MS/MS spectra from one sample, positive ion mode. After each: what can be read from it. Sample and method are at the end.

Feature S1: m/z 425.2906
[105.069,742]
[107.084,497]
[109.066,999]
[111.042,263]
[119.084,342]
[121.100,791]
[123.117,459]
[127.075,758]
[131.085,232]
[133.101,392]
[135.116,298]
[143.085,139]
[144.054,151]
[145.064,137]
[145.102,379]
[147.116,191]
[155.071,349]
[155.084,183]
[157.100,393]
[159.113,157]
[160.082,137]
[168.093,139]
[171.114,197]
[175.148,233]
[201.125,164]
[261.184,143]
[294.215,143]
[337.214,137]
Tentative formulas, best first: C24H41O6+ (score 0.61, explains 89%). If C24H41O6+: fragments: 337.214 C23H29O2+, 261.184 C17H25O2+, 201.125 C14H17O+, 175.148 C13H19+, 157.100 C12H13+, 155.084 C12H11+, 155.071 C8H11O3+, 147.116 C11H15+, 145.102 C11H13+, 145.064 C10H9O+, 143.085 C11H11+, 135.116 C10H15+, 133.101 C10H13+, 131.085 C10H11+, 127.075 C7H11O2+, 123.117 C9H15+, 121.100 C9H13+, 119.084 C9H11+, 109.066 C7H9O+, 107.084 C8H11+, 105.069 C8H9+. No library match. Retention time: 643 s.

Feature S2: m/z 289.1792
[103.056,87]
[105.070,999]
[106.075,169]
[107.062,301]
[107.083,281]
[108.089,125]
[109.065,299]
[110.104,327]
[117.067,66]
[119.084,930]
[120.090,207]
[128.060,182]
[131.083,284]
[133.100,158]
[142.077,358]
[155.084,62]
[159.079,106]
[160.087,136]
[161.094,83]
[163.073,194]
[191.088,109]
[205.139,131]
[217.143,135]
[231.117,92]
Best ion formula, uncertain: C18H25O3+. Retention time: 632 s.
Peak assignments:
  161.094 = C11H13O+
  159.079 = C11H11O+
  155.084 = C12H11+
  133.100 = C10H13+
  119.084 = C9H11+
  109.065 = C7H9O+
  105.070 = C8H9+

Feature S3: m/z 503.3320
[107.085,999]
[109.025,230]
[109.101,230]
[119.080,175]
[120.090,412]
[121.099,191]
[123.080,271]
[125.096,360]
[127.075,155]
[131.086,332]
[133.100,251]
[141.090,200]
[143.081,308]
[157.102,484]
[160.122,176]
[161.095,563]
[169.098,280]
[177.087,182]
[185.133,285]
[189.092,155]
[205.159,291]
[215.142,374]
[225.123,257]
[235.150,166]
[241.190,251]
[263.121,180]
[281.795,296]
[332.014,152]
By mass alone: 157.102 C12H13+, 133.100 C10H13+, 131.086 C10H11+, 119.080 C4H11N2O2+, 109.101 C8H13+. Tentative formulas, best first: C25H47N2O8+ (score 0.18, explains 91%). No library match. Retention time: 633 s.

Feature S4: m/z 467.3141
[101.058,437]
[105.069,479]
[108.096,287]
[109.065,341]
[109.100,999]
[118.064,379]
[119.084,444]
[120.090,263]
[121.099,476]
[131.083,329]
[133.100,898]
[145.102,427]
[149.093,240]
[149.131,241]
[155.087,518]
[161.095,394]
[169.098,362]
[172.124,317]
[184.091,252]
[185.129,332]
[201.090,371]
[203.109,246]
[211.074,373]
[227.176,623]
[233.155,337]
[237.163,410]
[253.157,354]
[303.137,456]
Best ion formula, uncertain: C30H43O4+. Retention time: 646 s.
Peak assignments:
  253.157 = C18H21O+
  237.163 = C18H21+
  211.074 = C14H11O2+
  201.090 = C13H13O2+
  161.095 = C11H13O+
  149.131 = C11H17+
  145.102 = C11H13+
  133.100 = C10H13+
  121.099 = C9H13+
  119.084 = C9H11+
  109.100 = C8H13+
  109.065 = C7H9O+
  105.069 = C8H9+
  101.058 = C5H9O2+

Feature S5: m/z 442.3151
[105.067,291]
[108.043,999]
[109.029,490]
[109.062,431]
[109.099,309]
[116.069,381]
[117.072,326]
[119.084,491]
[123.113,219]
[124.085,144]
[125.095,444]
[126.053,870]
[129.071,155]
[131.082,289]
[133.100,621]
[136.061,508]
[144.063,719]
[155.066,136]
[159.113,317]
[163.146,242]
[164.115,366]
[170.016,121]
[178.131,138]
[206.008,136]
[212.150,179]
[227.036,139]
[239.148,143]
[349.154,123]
Best ion formula, uncertain: C24H44NO6+. Retention time: 648 s.

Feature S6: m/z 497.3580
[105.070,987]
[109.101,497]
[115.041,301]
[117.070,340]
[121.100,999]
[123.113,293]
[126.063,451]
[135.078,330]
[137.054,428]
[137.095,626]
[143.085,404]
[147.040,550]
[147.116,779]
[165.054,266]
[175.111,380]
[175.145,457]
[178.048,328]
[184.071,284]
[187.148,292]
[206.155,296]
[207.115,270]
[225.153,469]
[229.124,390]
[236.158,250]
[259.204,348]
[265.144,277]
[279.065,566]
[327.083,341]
By mass alone: 117.070 C9H9+, 109.101 C8H13+, 105.070 C8H9+. No confident formula. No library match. Retention time: 642 s.

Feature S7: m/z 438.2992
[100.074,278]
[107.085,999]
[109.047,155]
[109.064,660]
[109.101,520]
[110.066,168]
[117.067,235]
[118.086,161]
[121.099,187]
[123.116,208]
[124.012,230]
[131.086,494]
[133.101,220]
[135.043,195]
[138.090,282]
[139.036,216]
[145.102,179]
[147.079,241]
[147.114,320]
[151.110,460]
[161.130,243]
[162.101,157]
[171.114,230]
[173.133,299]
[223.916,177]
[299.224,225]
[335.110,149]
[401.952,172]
By mass alone: 173.133 C13H17+, 145.102 C11H13+, 133.101 C10H13+, 131.086 C10H11+, 123.116 C9H15+, 118.086 C5H12NO2+, 109.101 C8H13+. No confident formula. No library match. Retention time: 640 s.

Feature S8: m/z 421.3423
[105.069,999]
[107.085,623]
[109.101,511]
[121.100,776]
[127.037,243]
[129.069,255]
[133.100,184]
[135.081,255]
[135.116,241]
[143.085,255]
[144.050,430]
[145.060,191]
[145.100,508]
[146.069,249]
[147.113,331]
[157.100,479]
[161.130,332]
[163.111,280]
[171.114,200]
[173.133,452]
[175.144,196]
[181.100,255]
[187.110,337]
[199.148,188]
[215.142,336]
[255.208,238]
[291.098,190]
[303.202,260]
Tentative formulas, best first: C25H45N2O3+ (score 0.54, explains 87%). Top candidate: [M+H]+ of C25H44N2O3. If C25H45N2O3+: peaks explained: 215.142 C15H19O+, 199.148 C15H19+, 187.110 C13H15O+, 181.100 C14H13+, 175.144 C8H19N2O2+, 173.133 C13H17+, 163.111 C11H15O+, 161.130 C12H17+, 157.100 C12H13+, 147.113 C6H15N2O2+, 145.100 C11H13+, 145.060 C5H9N2O3+, 143.085 C11H11+, 135.116 C10H15+, 135.081 C9H11O+, 133.100 C10H13+, 129.069 C10H9+, 121.100 C9H13+, 109.101 C8H13+, 107.085 C8H11+, 105.069 C8H9+. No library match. Retention time: 630 s.

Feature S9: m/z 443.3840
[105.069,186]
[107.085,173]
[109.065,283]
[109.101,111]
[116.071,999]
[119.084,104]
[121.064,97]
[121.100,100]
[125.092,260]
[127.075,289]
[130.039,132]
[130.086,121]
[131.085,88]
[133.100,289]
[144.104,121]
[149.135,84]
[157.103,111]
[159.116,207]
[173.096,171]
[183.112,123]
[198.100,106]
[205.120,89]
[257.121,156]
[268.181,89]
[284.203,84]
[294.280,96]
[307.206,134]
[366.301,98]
By mass alone: 159.116 C12H15+, 133.100 C10H13+, 131.085 C10H11+, 116.071 C5H10NO2+, 109.101 C8H13+, 107.085 C8H11+, 105.069 C8H9+. Tentative formulas, best first: C25H51N2O4+ (score 0.43, explains 73%). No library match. Retention time: 630 s.

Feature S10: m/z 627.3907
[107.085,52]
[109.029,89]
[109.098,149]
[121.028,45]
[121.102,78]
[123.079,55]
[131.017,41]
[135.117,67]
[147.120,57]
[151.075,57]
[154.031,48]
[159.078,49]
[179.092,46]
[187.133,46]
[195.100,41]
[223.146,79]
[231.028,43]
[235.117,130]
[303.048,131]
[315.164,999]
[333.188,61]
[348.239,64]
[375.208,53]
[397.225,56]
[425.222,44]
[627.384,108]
By mass alone: 135.117 C10H15+, 109.029 C6H5O2+, 107.085 C8H11+. No confident formula. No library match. Retention time: 638 s.

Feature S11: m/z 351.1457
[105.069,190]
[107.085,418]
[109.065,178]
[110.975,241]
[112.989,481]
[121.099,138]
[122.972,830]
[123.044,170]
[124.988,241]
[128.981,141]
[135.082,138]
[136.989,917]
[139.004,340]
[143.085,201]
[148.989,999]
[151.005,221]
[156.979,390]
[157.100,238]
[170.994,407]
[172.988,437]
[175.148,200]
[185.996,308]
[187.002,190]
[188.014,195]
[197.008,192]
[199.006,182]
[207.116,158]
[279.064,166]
By mass alone: 107.085 C8H11+, 105.069 C8H9+. Tentative formulas, best first: C17H24N2O4P+ (score 0.18, explains 96%). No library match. Retention time: 637 s.

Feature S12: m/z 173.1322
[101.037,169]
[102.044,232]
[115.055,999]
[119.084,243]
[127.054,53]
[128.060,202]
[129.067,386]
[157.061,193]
Best ion formula, uncertain: C13H17+. Retention time: 635 s.

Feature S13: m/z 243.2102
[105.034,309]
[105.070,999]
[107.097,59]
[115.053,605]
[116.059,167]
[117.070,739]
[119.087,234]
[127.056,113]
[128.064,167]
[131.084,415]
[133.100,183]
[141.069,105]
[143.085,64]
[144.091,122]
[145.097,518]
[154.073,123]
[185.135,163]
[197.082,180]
Best ion formula, uncertain: C18H27+. Retention time: 647 s.
Peak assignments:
  143.085 = C11H11+
  133.100 = C10H13+
  131.084 = C10H11+
  117.070 = C9H9+
  115.053 = C9H7+
  105.070 = C8H9+

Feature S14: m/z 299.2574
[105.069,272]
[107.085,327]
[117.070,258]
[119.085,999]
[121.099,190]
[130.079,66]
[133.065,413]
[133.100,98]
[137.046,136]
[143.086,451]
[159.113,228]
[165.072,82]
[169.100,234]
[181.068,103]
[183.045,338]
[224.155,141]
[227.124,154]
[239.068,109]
Best ion formula, uncertain: C18H35O3+. Retention time: 645 s.

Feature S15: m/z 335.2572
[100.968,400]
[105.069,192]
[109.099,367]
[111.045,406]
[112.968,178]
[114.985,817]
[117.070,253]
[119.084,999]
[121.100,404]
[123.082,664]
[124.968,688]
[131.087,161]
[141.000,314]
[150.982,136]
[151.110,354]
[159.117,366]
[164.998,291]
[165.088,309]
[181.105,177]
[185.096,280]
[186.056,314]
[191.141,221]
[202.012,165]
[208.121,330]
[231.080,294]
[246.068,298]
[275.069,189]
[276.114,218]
Best ion formula, uncertain: C21H35O3+. Much of the strong signal is not assigned to this ion. Retention time: 635 s.

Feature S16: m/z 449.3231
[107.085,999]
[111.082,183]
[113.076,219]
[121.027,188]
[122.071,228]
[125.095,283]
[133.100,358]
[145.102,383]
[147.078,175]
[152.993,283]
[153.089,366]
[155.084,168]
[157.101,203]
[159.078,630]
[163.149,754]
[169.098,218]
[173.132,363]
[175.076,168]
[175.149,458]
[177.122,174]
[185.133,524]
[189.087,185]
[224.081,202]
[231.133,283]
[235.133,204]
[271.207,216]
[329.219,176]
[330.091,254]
By mass alone: 173.132 C13H17+, 163.149 C12H19+, 157.101 C12H13+, 145.102 C11H13+, 133.100 C10H13+, 107.085 C8H11+. No confident formula. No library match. Retention time: 642 s.

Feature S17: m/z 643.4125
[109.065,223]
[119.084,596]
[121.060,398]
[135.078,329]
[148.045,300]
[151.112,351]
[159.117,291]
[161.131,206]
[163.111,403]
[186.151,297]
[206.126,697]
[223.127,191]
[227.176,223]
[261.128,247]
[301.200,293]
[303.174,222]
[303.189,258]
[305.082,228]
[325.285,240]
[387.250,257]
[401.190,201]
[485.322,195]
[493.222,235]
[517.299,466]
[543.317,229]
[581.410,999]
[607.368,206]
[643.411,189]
By mass alone: 159.117 C12H15+, 151.112 C10H15O+, 109.065 C7H9O+. No confident formula. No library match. Retention time: 631 s.

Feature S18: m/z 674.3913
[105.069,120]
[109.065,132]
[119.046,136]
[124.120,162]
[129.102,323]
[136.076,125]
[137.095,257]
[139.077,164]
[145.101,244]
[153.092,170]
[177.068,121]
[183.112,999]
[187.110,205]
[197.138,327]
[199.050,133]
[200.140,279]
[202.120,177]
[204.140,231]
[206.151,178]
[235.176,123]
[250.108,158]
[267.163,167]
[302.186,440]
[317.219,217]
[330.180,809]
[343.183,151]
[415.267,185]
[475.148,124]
By mass alone: 153.092 C9H13O2+, 145.101 C11H13+, 136.076 C8H10NO+, 105.069 C8H9+. No confident formula. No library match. Retention time: 645 s.

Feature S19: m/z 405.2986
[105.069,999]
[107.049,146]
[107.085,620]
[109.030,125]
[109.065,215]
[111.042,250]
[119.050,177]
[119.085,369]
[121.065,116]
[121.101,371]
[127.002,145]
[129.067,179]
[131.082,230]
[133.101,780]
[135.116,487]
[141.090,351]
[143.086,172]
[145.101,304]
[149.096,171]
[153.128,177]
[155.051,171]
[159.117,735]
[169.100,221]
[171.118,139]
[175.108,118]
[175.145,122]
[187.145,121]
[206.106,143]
Best ion formula, uncertain: C25H41O4+. Retention time: 640 s.
Peak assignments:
  169.100 = C13H13+
  159.117 = C12H15+
  149.096 = C10H13O+
  145.101 = C11H13+
  143.086 = C11H11+
  141.090 = C8H13O2+
  135.116 = C10H15+
  133.101 = C10H13+
  127.002 = C5H3O4+
  121.101 = C9H13+
  121.065 = C8H9O+
  119.085 = C9H11+
  119.050 = C8H7O+
  109.065 = C7H9O+
  107.085 = C8H11+
  107.049 = C7H7O+
  105.069 = C8H9+

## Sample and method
Organism: Oldenlandia diffusa
MS platform: 6545 Q-TOF LC/MS
Preparation in this study: 50% ethanol extract; LC-Q-TOF (Agilent 6545), positive ion mode, data-dependent acquisition.
Extract: 50% ethanol
Material: herbal medicine (traditional Chinese medicine) extract
Study: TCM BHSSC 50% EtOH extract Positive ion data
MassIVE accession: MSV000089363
